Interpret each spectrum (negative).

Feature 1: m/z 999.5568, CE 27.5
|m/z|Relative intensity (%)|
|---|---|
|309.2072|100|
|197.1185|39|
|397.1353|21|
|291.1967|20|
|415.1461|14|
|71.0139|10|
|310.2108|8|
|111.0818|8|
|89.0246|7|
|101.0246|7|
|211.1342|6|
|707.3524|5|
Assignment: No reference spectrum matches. Formula: undetermined. Small ions: 111.0818 C7H11O-, 101.0246 C4H5O3-, 89.0246 C3H5O3-, 71.0139 C3H3O2-.

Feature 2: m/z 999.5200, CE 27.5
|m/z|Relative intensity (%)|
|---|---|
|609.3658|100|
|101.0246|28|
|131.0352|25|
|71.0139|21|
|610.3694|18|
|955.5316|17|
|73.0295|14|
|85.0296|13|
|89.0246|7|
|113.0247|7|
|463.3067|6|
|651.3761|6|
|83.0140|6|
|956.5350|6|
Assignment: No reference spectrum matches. Formula: undetermined. Losses from the precursor: CO2 to 955.5316. Small ions: 131.0352 C5H7O4-, 113.0247 C5H5O3-, 101.0246 C4H5O3-, 89.0246 C3H5O3-, 85.0296 C4H5O2-, 83.0140 C4H3O2-, 73.0295 C3H5O2-, 71.0139 C3H3O2-.

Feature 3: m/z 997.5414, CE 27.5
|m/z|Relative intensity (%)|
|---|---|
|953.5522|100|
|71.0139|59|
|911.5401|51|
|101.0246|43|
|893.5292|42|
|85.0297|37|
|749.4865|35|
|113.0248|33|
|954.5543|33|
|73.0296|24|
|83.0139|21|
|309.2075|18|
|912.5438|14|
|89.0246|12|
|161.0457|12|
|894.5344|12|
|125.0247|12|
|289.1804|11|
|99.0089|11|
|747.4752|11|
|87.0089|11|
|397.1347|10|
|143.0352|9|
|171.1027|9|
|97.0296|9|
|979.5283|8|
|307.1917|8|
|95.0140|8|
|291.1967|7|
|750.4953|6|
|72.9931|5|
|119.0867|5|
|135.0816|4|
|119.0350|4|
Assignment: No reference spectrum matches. Formula: undetermined. Losses from the precursor: CO2 to 953.5522. Small ions: 171.1027 C9H15O3-, 161.0457 C6H9O5-, 143.0352 C6H7O4-, 125.0247 C6H5O3-, 113.0248 C5H5O3-, 101.0246 C4H5O3-, 99.0089 C4H3O3-, 97.0296 C5H5O2-, 95.0140 C5H3O2-, 89.0246 C3H5O3-, 87.0089 C3H3O3-, 85.0297 C4H5O2-, 83.0139 C4H3O2-, 73.0296 C3H5O2-, 71.0139 C3H3O2-.

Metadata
Organism listed for the study: Ziziphus jujuba
Instrument: Q Exactive
Study: Reference metabolome of Ziziphus jujuba, several tissues, redundant spectra removed
